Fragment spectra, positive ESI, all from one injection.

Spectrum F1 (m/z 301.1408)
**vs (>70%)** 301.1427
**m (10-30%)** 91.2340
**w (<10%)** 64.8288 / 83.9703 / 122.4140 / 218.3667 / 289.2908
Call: Composition C16H22NaO4+; not identified further. This ion alone may not settle the call. Elutes at 13.6 min. CE 22.5.

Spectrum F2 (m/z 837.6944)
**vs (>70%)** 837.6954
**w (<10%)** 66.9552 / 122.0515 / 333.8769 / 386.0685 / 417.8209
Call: Composition C52H94NaO6+; not identified further. This ion alone may not settle the call. Elutes at 13.7 min. CE 22.5.

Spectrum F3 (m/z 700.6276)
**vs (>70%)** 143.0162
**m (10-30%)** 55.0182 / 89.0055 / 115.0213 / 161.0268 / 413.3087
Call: Best ion formula, uncertain: C42H86NO4S+. Elutes at 13.5 min. CE 22.5.
Candidates for C42H82O4S [M+NH4]+, with the chance of each: CC(C)CCCCCCCCCCCCCCCOC(=O)CCSCCC(=O)OCCCCCCCCCCCCCCCC(C)C (0.20); octadecyl 3-(3-octadecoxy-3-oxopropyl)sulfanylpropanoate, CCCCCCCCCCCCCCCCCCOC(=O)CCSCCC(=O)OCCCCCCCCCCCCCCCCCC (0.11); CCCCCCCCC(CCCCCCCC)COC(=O)CCSCCC(=O)OCC(CCCCCCCC)CCCCCCCC (0.07); other (0.62)
Assigned peaks: 161.0268 C6H9O3S+; 143.0162 C6H7O2S+; 115.0213 C5H7OS+; 89.0055 C3H5OS+; 55.0182 C3H3O+

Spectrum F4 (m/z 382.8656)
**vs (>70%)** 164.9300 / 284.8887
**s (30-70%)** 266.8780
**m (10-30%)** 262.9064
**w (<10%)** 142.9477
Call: Reads as inorganic or metal-containing ion. Elutes at 13.6 min. CE 22.5.

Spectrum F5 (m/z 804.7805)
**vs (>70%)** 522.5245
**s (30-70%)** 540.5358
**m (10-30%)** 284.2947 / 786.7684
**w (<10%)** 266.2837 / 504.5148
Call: C52H102NO4+; most likely C52H101NO4 as [M+H]+. No structure assigned. Likely class: Sphingolipids. Elutes at 13.6 min. CE 22.5.
Assigned peaks: 786.7684 C52H100NO3+; 540.5358 C34H70NO3+; 522.5245 C34H68NO2+; 504.5148 C34H66NO+; 284.2947 C18H38NO+; 266.2837 C18H36N+

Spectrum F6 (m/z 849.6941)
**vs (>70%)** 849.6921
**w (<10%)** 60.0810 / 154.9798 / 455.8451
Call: Best ion formula, uncertain: C53H94NaO6+. This scan alone may not settle the call. Elutes at 13.6 min. CE 22.5.

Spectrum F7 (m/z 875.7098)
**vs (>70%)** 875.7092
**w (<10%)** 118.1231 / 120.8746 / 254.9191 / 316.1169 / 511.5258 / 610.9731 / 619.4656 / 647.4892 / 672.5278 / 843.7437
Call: Best ion formula, uncertain: C55H96NaO6+. This scan alone may not settle the call. Elutes at 13.7 min. CE 22.5.

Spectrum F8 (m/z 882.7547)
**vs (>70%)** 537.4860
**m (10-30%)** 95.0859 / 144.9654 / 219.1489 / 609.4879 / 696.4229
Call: Best ion formula, uncertain: C56H100NO6+. Elutes at 13.7 min. CE 22.5.
Assigned peaks: 609.4879 C40H65O4+; 537.4860 C34H65O4+; 95.0859 C7H11+

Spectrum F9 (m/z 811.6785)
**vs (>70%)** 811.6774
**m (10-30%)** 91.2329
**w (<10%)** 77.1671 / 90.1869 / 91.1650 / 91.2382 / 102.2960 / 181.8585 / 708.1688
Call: Composition C50H92NaO6+; not identified further. This ion alone may not settle the call. Elutes at 13.6 min. CE 22.5.

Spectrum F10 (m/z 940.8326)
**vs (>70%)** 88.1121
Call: Best ion formula, uncertain: C60H110NO6+. Elutes at 13.7 min. CE 22.5.

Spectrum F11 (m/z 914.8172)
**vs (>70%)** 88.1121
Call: Best ion formula, uncertain: C58H108NO6+. Elutes at 13.7 min. CE 22.5.

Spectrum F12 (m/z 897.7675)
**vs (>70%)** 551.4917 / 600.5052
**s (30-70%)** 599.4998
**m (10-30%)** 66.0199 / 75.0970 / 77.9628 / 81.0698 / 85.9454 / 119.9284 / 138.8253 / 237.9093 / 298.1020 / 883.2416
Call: Best ion formula, uncertain: C56H101N2O6+. This ion alone may not settle the call. Elutes at 13.6 min. CE 22.5.
Assigned peaks: 551.4917 C37H63N2O+; 81.0698 C6H9+

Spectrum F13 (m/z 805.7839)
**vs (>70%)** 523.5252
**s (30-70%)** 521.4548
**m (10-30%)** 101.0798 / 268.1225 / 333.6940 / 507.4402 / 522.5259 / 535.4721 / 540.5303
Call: Best ion formula, uncertain: C52H102NO4+. The selected precursor is its M+1 isotope peak. Elutes at 13.6 min. CE 22.5.

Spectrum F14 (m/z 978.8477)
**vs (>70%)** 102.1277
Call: Best ion formula, uncertain: C63H112NO6+. Elutes at 13.6 min. CE 22.5.
Assigned peaks: 102.1277 C6H16N+

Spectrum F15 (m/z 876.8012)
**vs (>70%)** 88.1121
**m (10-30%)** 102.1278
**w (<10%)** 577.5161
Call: Best ion formula, uncertain: C55H106NO6+. Likely class: Glycerolipids. Elutes at 13.6 min. CE 22.5.
Assigned peaks: 577.5161 C37H69O4+

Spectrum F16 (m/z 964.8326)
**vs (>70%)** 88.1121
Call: Best ion formula, uncertain: C62H110NO6+. Elutes at 13.5 min. CE 22.5.
Assigned peaks: 88.1121 C5H14N+

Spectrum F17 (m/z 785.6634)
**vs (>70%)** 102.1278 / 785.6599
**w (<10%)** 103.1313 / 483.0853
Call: Composition C48H90NaO6+; not identified further. This ion alone may not settle the call. Much of the strong signal is not assigned to this ion. Elutes at 13.6 min. CE 22.5.

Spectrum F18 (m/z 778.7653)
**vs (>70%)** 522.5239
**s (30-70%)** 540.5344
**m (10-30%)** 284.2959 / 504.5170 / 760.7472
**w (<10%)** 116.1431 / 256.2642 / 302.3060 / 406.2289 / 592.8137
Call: C50H100NO4+; most likely C50H99NO4 as [M+H]+. No structure assigned. Likely class: Fatty Acyls. Elutes at 13.5 min. CE 22.5.
Candidates for C50H99NO4 [M+H]+, with the chance of each: CCCCCCCCCCCCCCCC(=O)NC(COC(=O)CCCCCCCCCCCCCCC)C(O)CCCCCCCCCCCCCCC (in silico) (0.20); other (0.80)
Assigned peaks: 540.5344 C34H70NO3+; 522.5239 C34H68NO2+; 302.3060 C18H40NO2+; 284.2959 C18H38NO+; 256.2642 C16H34NO+; 116.1431 C7H18N+

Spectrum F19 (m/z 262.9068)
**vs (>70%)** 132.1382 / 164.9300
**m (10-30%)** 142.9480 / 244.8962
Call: Reads as inorganic or metal-containing ion. Elutes at 13.6 min. CE 22.5.

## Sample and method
Sample origin: Homo sapiens
Mass spectrometer: Thermo Q Exactive Orbitrap
Study design: Monophasic lipid extraction was characterised in HepG2 cancer cells. Cells were treated with a desaturase inhibitor for 24 h and compared with untreated controls to see changes in lipid families.
Run details: method: Reversed phase; Acquity CSH C18 (100 x 2.1mm, 1.7um); strain: HepG2; treatment: desaturase inhibitor; material: HepG2 cells; time: 24 h
Title: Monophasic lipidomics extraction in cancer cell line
